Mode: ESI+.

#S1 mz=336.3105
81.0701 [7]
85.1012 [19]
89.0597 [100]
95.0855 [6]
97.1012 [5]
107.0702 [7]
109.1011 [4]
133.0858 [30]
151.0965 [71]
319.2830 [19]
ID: Likely Triethylene Glycol Monododecyl Ether, CCCCCCCCCCCCOCCOCCOCCO or a close isomer (C18H38O4, [M+NH4]+). Likely class: Organooxygen compounds. tR 657 s.
Peak formulas, by exact mass: 81.0701 C6H9+ | 85.1012 C6H13+ | 95.0855 C7H11+ | 97.1012 C7H13+ | 107.0702 C4H11O3+ | 109.1011 C8H13+ | 151.0965 C6H15O4+
Possible structures for C18H38O4 [M+NH4]+ (probability): Triethylene Glycol Monododecyl Ether, CCCCCCCCCCCCOCCOCCOCCO: 72% | 2-[2-[2-(10-methylundecoxy)ethoxy]ethoxy]ethanol, CC(C)CCCCCCCCCOCCOCCOCCO: 6% | 2-[2-[2-(3-methylundecoxy)ethoxy]ethoxy]ethanol, CCCCCCCCC(C)CCOCCOCCOCCO: 5% | 2-[2-[2-(9-methylundecoxy)ethoxy]ethoxy]ethanol, CCC(C)CCCCCCCCOCCOCCOCCO: 4% | 2-[2-[2-(5-methylundecoxy)ethoxy]ethoxy]ethanol, CCCCCCC(C)CCCCOCCOCCOCCO: 3% | other: 10%

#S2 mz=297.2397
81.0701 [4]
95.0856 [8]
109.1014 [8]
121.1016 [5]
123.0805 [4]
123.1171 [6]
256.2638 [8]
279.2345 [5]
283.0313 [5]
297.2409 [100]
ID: Ion formula probably C18H33O3+. tR 658 s.
Peak formulas, by exact mass: 81.0701 C6H9+ | 95.0856 C7H11+ | 109.1014 C8H13+ | 121.1016 C9H13+ | 123.0805 C8H11O+ | 123.1171 C9H15+ | 297.2409 precursor

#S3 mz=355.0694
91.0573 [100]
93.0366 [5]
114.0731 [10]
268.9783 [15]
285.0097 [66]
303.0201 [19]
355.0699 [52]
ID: Reads as siloxane background ion. tR 672 s.

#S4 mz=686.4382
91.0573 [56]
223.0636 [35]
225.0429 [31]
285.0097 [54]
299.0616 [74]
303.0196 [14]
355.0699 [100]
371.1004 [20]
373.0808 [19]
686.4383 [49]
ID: Reads as siloxane background ion. tR 667 s.

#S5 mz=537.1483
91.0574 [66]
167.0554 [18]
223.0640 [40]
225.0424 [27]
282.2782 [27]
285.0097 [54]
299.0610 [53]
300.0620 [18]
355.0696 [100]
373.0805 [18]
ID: Reads as siloxane background ion. tR 673 s.

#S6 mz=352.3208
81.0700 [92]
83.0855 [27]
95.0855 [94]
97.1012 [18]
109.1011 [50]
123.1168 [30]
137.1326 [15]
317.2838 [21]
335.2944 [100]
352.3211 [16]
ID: Tentatively the lipid FA 22:3 (C22H38O2, [M+NH4]+). tR 663 s.
Peak formulas, by exact mass: 81.0700 C6H9+ | 83.0855 C6H11+ | 95.0855 C7H11+ | 97.1012 C7H13+ | 109.1011 C8H13+ | 123.1168 C9H15+ | 137.1326 C10H17+ | 317.2838 C22H37O+ loss of H2O + NH3 | 335.2944 C22H39O2+ loss of NH3 | 352.3211 precursor

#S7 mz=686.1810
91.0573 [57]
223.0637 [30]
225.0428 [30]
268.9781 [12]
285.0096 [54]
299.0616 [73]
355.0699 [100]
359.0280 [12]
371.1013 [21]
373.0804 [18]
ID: Reads as siloxane background ion. tR 668 s.

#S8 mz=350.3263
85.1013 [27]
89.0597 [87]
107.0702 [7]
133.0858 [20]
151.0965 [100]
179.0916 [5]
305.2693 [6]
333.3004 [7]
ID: [M+NH4]+ of C19H40O4; a weak lead is 2-[2-(2-tridecoxyethoxy)ethoxy]ethanol, CCCCCCCCCCCCCOCCOCCOCCO or something close to it. Likely class: Organooxygen compounds. tR 660 s.
Peak formulas, by exact mass: 85.1013 C6H13+ | 107.0702 C4H11O3+ | 151.0965 C6H15O4+ | 305.2693 C17H37O4+ loss of C2H7N | 333.3004 C19H41O4+ loss of NH3
Possible structures for C19H40O4 [M+NH4]+ (probability): 2-[2-(2-tridecoxyethoxy)ethoxy]ethanol, CCCCCCCCCCCCCOCCOCCOCCO: 56% | other: 44%

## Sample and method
Source given for the study: environmental samples
Acquired on: Q Exactive
Preparation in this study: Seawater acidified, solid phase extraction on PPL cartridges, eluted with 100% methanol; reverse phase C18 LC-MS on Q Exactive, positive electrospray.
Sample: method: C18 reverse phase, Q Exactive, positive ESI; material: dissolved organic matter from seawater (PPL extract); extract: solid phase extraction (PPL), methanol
Project: Lab ETNP 2017 and 2018
